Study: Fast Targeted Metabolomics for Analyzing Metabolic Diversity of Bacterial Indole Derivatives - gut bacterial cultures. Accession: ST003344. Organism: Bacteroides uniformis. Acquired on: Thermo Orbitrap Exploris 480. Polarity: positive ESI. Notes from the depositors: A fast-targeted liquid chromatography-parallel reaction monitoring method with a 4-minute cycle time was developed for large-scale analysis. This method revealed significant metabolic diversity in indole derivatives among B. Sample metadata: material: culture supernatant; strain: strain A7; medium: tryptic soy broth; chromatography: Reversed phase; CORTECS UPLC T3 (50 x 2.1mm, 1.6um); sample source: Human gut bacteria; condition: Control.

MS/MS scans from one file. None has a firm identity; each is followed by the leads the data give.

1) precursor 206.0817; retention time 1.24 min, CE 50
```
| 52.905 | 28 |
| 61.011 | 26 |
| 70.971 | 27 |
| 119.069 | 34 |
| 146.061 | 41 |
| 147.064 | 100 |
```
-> Tentative composition C11H12NO3+. This scan alone may not settle the call. Some main peaks are unassigned, so the spectrum may be mixed.

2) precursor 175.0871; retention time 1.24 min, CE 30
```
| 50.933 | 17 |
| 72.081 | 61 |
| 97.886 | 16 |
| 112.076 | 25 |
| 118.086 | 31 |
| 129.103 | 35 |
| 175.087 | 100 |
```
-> Composition C10H11N2O+; not identified further. This scan alone may not settle the call.

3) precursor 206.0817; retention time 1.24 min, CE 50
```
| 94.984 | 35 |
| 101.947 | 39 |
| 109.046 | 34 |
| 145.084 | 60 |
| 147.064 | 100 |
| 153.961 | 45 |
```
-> Tentative composition C11H12NO3+. This scan alone may not settle the call. Some main peaks are unassigned, so the spectrum may be mixed.

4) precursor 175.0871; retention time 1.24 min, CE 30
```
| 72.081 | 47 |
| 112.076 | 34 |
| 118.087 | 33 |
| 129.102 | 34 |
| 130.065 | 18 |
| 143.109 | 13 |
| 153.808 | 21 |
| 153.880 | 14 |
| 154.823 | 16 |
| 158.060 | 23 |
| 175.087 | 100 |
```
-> Composition C10H11N2O+; not identified further. This scan alone may not settle the call.

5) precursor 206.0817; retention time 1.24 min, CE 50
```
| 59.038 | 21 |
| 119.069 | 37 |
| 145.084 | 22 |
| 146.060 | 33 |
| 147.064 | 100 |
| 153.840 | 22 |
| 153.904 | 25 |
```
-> Composition C11H12NO3+; not identified further. Some main peaks are unassigned, so the spectrum may be mixed.

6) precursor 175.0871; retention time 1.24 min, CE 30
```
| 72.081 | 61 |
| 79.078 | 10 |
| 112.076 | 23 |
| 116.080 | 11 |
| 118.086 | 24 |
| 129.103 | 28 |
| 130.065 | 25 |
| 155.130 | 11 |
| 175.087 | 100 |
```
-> Precursor loses CH3NO to 130.065. Small ions: 130.065 C9H8N+. No confident formula. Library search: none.

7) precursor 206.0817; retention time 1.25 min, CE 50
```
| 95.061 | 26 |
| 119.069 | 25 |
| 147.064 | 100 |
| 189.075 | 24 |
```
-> Likely siloxane background ion. (p = 0.95)

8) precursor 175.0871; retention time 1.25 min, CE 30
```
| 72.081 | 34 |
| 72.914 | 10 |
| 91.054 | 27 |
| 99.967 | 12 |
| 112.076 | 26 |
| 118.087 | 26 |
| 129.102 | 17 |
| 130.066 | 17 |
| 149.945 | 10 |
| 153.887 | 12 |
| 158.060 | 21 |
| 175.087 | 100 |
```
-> Composition C10H11N2O+; not identified further. This scan alone may not settle the call.
